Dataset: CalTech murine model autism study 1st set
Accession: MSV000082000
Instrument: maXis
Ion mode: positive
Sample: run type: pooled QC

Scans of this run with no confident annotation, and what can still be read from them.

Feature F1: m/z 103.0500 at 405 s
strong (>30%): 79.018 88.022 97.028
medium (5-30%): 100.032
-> Best ion formula, uncertain: C3H7N2O2+. A better scan would help confirm this. Much of the strong signal is not assigned to this ion.

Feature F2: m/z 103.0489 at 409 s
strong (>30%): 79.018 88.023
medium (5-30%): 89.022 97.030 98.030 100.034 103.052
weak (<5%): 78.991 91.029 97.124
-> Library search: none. No confident formula.

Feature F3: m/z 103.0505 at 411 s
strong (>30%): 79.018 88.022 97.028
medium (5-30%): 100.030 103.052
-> Best ion formula, uncertain: C3H7N2O2+. Much of the strong signal is not assigned to this ion.

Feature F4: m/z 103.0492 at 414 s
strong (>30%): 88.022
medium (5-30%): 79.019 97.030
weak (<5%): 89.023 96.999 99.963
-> Best ion formula, uncertain: C3H7N2O2+. A better scan would help confirm this. Much of the strong signal is not assigned to this ion.

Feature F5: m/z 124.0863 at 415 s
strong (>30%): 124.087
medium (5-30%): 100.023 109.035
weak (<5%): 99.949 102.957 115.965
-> Best ion formula, uncertain: C6H10N3+. A better scan would help confirm this.

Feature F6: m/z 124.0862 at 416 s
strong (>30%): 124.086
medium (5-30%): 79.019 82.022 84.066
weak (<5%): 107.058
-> Best ion formula, uncertain: C6H10N3+.

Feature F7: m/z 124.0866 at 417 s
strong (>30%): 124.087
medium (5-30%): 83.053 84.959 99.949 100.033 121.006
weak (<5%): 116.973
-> Best ion formula, uncertain: C6H10N3+.

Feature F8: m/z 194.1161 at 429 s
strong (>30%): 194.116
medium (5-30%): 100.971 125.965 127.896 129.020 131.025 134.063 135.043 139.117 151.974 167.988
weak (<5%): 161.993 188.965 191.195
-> Best ion formula, uncertain: C11H16NO2+. A better scan would help confirm this.

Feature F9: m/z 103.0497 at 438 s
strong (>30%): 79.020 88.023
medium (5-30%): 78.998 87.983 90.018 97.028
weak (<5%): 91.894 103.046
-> Best ion formula, uncertain: C3H7N2O2+. A better scan would help confirm this. Much of the strong signal is not assigned to this ion.

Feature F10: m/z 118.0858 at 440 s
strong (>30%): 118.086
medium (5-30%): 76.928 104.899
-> Composition C5H12NO2+; not identified further. A better scan would help confirm this.

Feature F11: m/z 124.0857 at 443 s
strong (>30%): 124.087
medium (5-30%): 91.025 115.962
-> Best ion formula, uncertain: C6H10N3+. A better scan would help confirm this.

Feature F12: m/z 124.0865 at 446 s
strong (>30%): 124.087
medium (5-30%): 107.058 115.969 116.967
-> Likely formula C6H9N3 ([M+H]+, ion C6H10N3+).

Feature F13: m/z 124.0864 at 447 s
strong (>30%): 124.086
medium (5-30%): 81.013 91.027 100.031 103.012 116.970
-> Best ion formula, uncertain: C6H10N3+. A better scan would help confirm this.

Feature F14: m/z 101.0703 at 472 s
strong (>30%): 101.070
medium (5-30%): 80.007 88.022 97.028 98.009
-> Best ion formula, uncertain: C4H9N2O+. A better scan would help confirm this.

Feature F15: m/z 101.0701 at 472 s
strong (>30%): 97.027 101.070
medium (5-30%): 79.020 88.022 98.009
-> Best ion formula, uncertain: C4H9N2O+. A better scan would help confirm this.
